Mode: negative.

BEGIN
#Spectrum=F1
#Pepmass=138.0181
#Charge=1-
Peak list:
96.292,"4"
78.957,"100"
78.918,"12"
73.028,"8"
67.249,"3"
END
Likely inorganic or metal-containing ion. A better scan would help confirm this. (p = 0.68). RT 512 s. CE 35.

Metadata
Organism or sample type: Mus musculus
MS platform: Thermo Q Exactive Orbitrap
Preparation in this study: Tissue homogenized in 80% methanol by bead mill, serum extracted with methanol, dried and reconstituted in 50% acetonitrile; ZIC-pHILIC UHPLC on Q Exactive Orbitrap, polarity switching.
Treatment: 13C-glucose infusion of dam for 3 hours
Time: embryonic day 15
Genotype: wild type dam
Material: maternal serum
Health: normal pregnancy (euglycemic)
Data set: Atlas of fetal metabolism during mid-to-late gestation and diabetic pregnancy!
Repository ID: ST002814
